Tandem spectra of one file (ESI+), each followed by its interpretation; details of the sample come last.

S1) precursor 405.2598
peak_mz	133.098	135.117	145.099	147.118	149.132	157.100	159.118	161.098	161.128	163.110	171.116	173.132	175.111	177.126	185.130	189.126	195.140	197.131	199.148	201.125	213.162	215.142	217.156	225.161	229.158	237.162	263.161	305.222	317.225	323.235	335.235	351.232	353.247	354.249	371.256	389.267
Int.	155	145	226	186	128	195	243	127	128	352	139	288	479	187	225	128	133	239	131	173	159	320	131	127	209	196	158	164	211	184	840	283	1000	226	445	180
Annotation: Ion formula probably C22H38NaO5+. This scan alone may not settle the call. Retention 4.6 min.

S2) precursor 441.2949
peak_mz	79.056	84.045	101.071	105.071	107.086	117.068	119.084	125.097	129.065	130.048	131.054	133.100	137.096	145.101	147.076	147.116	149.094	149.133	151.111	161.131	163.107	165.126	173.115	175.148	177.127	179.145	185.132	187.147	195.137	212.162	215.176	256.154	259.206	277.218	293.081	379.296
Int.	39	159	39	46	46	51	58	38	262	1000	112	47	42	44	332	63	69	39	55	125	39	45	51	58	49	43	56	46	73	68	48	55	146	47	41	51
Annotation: Ion formula probably C23H41N2O6+. This ion alone may not settle the call. Retention 4.9 min.

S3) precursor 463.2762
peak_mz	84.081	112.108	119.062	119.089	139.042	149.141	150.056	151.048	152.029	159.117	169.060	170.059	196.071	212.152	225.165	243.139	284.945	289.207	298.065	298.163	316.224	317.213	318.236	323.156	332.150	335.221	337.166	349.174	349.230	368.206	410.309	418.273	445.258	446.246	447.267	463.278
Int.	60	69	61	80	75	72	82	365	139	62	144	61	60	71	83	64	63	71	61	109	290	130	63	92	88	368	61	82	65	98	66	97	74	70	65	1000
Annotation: Ion formula probably C23H40N2NaO6+. This scan alone may not settle the call. Retention 5.0 min.
Peak assignments: m/z 463.278 C23H40N2NaO6+ (precursor); m/z 368.206 C19H30NO6+; m/z 349.174 C16H26N2NaO5+; m/z 335.221 C20H31O4+; m/z 323.156 C14H24N2NaO5+; m/z 316.224 C18H31NNaO2+; m/z 170.059 C11H8NO+; m/z 169.060 C7H9N2O3+; m/z 159.117 C12H15+; m/z 151.048 C5H8N2NaO2+; m/z 84.081 C5H10N+

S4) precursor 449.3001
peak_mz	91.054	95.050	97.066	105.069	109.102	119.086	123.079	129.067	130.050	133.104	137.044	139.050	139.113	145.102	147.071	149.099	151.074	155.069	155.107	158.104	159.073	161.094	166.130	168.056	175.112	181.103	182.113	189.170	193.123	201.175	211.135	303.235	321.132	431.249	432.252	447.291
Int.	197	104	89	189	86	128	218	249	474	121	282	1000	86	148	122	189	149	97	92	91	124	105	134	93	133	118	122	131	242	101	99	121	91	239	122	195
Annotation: Ion formula probably C25H41N2O5+. Retention 5.0 min.
Peak assignments: m/z 193.123 C12H17O2+; m/z 175.112 C12H15O+; m/z 155.069 C8H11O3+; m/z 151.074 C9H11O2+; m/z 145.102 C11H13+; m/z 139.050 C6H7N2O2+; m/z 137.044 C4H9O5+; m/z 130.050 C5H8NO3+; m/z 119.086 C9H11+; m/z 105.069 C8H9+; m/z 95.050 C6H7O+; m/z 91.054 C7H7+

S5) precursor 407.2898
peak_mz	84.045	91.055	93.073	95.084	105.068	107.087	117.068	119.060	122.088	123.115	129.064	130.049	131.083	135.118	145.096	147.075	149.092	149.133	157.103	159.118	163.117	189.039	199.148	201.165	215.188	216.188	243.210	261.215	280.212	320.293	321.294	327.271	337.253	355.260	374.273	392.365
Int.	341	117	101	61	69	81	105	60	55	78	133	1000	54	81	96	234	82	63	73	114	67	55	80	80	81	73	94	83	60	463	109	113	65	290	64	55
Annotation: Likely the lipid FA 18:3 amide of glutamine (C23H38N2O4, [M+H]+). Retention 5.5 min.
Peak assignments: m/z 355.260 C19H35N2O4+; m/z 320.293 C21H38NO+; m/z 243.210 C18H27+; m/z 199.148 C15H19+; m/z 149.092 C5H13N2O3+; m/z 147.075 C5H11N2O3+; m/z 145.096 C6H13N2O2+; m/z 130.049 C5H8NO3+; m/z 119.060 C7H7N2+; m/z 91.055 C7H7+; m/z 84.045 C4H6NO+

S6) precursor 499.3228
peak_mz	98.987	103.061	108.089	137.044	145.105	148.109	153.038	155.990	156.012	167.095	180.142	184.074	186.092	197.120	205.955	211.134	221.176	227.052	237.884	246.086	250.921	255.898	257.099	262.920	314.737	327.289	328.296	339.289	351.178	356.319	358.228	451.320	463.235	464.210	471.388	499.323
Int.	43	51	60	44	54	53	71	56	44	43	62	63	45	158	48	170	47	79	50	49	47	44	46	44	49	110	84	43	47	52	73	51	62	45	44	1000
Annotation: Mass differences fit CH4S to 451.320. Retention 7.1 min.

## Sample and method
Species: Mus musculus
Instrument: impact
Sample metadata: extract: methanol-water (1:1); health: healthy; method: C18 RP-UHPLC, Bruker Maxis Impact, positive ESI; material: caecum tissue
Project: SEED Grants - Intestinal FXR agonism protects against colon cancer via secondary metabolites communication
